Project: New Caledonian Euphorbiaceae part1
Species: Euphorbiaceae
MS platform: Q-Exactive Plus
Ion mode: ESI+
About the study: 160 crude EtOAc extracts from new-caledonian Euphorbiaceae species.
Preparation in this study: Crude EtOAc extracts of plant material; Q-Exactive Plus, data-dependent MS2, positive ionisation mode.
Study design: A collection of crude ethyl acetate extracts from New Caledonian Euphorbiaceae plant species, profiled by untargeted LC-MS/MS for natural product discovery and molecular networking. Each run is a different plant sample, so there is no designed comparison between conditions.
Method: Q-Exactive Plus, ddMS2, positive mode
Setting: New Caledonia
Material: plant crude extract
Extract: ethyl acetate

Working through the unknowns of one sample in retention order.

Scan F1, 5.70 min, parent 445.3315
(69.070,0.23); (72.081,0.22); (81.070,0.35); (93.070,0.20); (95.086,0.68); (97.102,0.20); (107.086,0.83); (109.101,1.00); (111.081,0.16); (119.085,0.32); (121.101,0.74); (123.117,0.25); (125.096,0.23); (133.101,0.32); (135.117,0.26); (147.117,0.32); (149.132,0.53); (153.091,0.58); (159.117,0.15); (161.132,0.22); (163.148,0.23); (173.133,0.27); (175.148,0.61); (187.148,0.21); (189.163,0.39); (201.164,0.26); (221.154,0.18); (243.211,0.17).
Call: By mass alone: 173.133 C13H17+, 163.148 C12H19+, 161.132 C12H17+, 159.117 C12H15+, 149.132 C11H17+, 119.085 C9H11+, 111.081 C7H11O+, 109.101 C8H13+, 107.086 C8H11+, 97.102 C7H13+, 95.086 C7H11+, 93.070 C7H9+, 81.070 C6H9+, 72.081 C4H10N+, 69.070 C5H9+.

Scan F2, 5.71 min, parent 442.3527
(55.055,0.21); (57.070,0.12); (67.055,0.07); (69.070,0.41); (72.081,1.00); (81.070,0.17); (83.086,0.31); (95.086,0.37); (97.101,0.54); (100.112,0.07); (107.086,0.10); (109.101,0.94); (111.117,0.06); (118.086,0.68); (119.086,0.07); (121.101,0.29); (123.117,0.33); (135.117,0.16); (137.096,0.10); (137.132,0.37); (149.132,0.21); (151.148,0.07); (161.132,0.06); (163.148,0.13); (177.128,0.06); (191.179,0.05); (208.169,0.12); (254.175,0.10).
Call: By mass alone: 163.148 C12H19+, 161.132 C12H17+, 151.148 C11H19+, 149.132 C11H17+, 137.132 C10H17+, 119.086 C9H11+, 118.086 C5H12NO2+, 111.117 C8H15+, 109.101 C8H13+, 107.086 C8H11+, 100.112 C6H14N+, 97.101 C7H13+, 95.086 C7H11+, 83.086 C6H11+, 81.070 C6H9+, 72.081 C4H10N+, 69.070 C5H9+, 67.055 C5H7+, 57.070 C4H9+, 55.055 C4H7+.

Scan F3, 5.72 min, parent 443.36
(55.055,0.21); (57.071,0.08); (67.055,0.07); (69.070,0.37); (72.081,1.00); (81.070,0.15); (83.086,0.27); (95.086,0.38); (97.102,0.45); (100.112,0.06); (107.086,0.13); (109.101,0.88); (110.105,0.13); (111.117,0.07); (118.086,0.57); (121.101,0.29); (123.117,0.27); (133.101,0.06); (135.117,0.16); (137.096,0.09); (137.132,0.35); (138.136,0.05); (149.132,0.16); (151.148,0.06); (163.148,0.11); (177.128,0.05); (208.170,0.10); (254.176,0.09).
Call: By mass alone: 163.148 C12H19+, 151.148 C11H19+, 149.132 C11H17+, 137.132 C10H17+, 118.086 C5H12NO2+, 111.117 C8H15+, 109.101 C8H13+, 107.086 C8H11+, 100.112 C6H14N+, 97.102 C7H13+, 95.086 C7H11+, 83.086 C6H11+, 81.070 C6H9+, 72.081 C4H10N+, 69.070 C5H9+, 67.055 C5H7+, 57.071 C4H9+, 55.055 C4H7+.

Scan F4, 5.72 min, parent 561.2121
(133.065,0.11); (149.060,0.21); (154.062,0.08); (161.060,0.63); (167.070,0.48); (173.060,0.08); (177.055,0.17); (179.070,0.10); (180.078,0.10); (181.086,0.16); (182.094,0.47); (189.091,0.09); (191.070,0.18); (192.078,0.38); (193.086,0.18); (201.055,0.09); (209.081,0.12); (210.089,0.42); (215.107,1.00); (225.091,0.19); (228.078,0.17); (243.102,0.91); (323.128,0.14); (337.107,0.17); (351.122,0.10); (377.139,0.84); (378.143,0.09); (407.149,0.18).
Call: No annotation.

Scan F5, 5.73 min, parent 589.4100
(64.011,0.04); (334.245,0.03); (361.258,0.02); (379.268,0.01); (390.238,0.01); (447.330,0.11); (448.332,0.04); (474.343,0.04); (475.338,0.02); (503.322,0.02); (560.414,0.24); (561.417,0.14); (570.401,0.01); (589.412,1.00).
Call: Tentative composition C30H55N5NaO5+. What was isolated is the M+1 isotope of that ion. (p = 0.67)

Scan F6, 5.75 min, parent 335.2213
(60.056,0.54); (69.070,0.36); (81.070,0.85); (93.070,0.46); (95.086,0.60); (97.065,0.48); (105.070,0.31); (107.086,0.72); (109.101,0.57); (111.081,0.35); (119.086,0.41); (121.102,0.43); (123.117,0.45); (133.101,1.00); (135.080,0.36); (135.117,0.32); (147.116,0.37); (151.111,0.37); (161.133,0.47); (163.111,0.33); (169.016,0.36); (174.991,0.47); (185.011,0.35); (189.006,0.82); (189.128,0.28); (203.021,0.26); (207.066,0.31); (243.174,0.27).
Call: By mass alone: 161.133 C12H17+, 119.086 C9H11+, 111.081 C7H11O+, 109.101 C8H13+, 107.086 C8H11+, 105.070 C8H9+, 97.065 C6H9O+, 95.086 C7H11+, 93.070 C7H9+, 81.070 C6H9+, 69.070 C5H9+.

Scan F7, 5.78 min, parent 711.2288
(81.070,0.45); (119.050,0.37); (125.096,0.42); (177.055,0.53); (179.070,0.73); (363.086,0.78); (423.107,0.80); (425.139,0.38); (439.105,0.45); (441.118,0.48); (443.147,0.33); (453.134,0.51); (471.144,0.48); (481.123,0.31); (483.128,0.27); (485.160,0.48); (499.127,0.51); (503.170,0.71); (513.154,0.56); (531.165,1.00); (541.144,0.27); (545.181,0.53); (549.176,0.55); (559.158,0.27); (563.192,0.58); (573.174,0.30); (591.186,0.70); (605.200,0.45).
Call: By mass alone: 81.070 C6H9+.

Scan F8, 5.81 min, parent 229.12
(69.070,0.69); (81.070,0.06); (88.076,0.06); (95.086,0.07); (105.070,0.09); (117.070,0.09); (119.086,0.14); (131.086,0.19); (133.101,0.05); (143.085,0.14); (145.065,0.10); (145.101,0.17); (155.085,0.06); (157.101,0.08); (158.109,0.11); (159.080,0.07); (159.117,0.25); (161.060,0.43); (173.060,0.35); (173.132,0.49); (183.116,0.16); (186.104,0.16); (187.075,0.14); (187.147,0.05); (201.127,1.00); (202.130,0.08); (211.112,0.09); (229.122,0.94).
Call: By mass alone: 173.132 C13H17+, 159.117 C12H15+, 157.101 C12H13+, 155.085 C12H11+, 145.101 C11H13+, 131.086 C10H11+, 119.086 C9H11+, 117.070 C9H9+, 105.070 C8H9+, 95.086 C7H11+, 88.076 C4H10NO+, 81.070 C6H9+, 69.070 C5H9+.

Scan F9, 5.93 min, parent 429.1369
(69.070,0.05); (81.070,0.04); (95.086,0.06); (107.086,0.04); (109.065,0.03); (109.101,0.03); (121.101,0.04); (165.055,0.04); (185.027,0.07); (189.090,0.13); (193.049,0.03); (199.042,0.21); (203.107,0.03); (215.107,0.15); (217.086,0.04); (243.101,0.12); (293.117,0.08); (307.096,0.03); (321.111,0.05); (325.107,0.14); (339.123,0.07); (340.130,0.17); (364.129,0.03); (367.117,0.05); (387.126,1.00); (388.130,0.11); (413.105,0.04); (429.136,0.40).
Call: By mass alone: 95.086 C7H11+.

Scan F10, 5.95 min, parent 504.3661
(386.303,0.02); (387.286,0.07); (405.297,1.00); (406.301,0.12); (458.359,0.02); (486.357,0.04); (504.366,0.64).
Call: Not annotated.

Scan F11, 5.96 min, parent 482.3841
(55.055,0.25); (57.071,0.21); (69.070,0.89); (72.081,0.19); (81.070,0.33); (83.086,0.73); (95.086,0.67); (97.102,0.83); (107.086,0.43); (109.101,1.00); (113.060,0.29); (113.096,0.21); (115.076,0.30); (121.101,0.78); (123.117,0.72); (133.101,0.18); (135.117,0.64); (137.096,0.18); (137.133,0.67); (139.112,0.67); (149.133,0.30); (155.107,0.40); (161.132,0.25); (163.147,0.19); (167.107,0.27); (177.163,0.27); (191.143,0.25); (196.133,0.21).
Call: By mass alone: 163.147 C12H19+, 161.132 C12H17+, 149.133 C11H17+, 137.133 C10H17+, 115.076 C6H11O2+, 113.096 C7H13O+, 113.060 C6H9O2+, 109.101 C8H13+, 107.086 C8H11+, 97.102 C7H13+, 95.086 C7H11+, 83.086 C6H11+, 81.070 C6H9+, 72.081 C4H10N+, 69.070 C5H9+, 57.071 C4H9+, 55.055 C4H7+.

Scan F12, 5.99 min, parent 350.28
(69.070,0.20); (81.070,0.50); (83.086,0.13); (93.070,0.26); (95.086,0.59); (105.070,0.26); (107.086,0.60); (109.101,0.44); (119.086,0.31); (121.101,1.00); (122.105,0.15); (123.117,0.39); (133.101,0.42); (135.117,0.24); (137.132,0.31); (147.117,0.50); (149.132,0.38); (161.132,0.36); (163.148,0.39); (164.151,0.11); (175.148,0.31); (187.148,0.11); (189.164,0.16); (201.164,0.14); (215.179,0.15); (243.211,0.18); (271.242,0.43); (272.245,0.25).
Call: By mass alone: 163.148 C12H19+, 161.132 C12H17+, 149.132 C11H17+, 137.132 C10H17+, 119.086 C9H11+, 109.101 C8H13+, 107.086 C8H11+, 105.070 C8H9+, 95.086 C7H11+, 93.070 C7H9+, 83.086 C6H11+, 81.070 C6H9+, 69.070 C5H9+.

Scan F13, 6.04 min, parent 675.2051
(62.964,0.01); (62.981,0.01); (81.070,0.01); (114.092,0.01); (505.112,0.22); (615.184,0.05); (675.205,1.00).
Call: By mass alone: 81.070 C6H9+.

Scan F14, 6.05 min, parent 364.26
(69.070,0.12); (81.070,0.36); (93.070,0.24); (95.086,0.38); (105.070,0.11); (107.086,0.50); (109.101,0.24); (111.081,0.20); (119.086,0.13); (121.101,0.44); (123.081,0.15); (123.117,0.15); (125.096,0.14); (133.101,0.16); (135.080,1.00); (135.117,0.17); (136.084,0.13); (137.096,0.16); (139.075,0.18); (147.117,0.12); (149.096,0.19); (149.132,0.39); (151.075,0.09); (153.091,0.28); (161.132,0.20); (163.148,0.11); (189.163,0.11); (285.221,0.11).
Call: By mass alone: 163.148 C12H19+, 161.132 C12H17+, 149.132 C11H17+, 119.086 C9H11+, 111.081 C7H11O+, 109.101 C8H13+, 107.086 C8H11+, 105.070 C8H9+, 95.086 C7H11+, 93.070 C7H9+, 81.070 C6H9+, 69.070 C5H9+.

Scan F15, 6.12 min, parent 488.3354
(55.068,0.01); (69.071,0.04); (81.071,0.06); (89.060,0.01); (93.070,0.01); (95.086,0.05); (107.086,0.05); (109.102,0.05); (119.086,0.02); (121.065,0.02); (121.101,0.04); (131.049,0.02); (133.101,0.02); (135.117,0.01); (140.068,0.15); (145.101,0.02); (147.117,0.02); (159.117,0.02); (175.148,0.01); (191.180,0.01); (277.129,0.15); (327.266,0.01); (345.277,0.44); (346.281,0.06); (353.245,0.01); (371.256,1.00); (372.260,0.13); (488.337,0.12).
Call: By mass alone: 107.086 C8H11+, 81.071 C6H9+.
